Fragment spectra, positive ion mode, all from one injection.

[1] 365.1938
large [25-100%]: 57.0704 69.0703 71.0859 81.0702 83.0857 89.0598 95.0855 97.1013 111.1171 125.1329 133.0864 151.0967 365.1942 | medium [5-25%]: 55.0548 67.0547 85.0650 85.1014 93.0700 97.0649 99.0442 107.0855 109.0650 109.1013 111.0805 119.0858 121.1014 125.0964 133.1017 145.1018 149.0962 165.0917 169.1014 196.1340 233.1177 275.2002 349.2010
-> Ion formula probably C18H30NaO6+. Confidence 0.59. RT = 269 s

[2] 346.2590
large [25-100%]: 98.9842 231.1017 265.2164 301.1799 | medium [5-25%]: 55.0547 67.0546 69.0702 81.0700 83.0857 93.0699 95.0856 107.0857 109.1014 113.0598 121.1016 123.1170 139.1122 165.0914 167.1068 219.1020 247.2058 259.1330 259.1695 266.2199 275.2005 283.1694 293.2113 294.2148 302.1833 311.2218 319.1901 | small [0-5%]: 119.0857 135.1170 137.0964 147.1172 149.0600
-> Ion formula probably C18H36NO5+. Confidence 0.83. RT = 275 s

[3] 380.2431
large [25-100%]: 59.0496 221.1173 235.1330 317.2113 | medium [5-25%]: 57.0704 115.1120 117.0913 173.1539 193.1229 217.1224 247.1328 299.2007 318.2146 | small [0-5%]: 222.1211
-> Ion C21H34NO5+, likely [M+NH4]+ of C21H30O5; structure open. Class: Prenol lipids. Confidence 0.88. RT = 288 s

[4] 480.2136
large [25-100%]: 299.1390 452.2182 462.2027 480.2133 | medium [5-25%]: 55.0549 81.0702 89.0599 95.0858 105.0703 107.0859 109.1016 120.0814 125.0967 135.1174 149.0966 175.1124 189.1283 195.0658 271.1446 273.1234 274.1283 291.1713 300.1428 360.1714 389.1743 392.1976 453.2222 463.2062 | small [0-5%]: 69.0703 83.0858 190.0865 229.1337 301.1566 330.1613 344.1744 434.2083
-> Main product ions: 462.2027 C26H28N3O5+, 452.2182 C25H30N3O5+, 299.1390 C17H19N2O3+, 273.1234 C15H17N2O3+, 271.1446 C16H19N2O2+, 189.1283 C13H17O+. Ion formula probably C26H30N3O6+. Confidence 0.78. RT = 266 s.
Ranked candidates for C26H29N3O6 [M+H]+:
C=CC1=C(C)C(=Cc2[nH]c(Cc3[nH]c(C=O)c(C)c3CCC(=O)O)c(CCC(=O)O)c2C)NC1=O 0.05
C=CC1=C(C)C(=O)NC1=Cc1[nH]c(Cc2[nH]c(C=O)c(C)c2CCC(=O)O)c(CCC(=O)O)c1C 0.05
something else 0.90

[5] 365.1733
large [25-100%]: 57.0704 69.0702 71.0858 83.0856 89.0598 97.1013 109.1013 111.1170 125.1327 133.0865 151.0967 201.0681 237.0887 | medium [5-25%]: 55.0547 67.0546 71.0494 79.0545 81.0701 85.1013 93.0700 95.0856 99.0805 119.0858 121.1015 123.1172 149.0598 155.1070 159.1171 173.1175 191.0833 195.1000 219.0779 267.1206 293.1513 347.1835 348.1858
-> Ion formula probably C18H30KO5+. This ion alone may not settle the call. Confidence 0.54. RT = 267 s

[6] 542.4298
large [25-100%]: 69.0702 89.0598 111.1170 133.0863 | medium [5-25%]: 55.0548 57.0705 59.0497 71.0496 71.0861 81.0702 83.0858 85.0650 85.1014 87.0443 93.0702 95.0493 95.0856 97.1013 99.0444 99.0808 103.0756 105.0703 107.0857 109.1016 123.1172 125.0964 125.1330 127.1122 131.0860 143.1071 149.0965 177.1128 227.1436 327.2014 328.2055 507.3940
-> Fragments with one fitting formula: 133.0863 C6H13O3+, 89.0598 C4H9O2+, 69.0702 C5H9+. Often a marker: 133.0863 (polyethylene glycol unit), 89.0598 (polyethylene glycol unit); isomers are possible. RT = 266 s

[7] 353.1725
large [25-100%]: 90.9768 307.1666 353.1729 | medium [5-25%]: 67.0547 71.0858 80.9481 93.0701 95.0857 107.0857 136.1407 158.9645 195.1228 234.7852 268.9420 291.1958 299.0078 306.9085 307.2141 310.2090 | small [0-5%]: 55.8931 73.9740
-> Ion formula probably C20H26NaO4+. RT = 309 s

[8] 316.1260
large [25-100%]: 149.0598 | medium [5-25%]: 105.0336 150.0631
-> Ion formula probably C18H19O5+. What was isolated is the M+1 isotope of that ion. Confidence 0.56. RT = 303 s

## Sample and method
Organism: Homo sapiens
Acquired on: Q Exactive
Study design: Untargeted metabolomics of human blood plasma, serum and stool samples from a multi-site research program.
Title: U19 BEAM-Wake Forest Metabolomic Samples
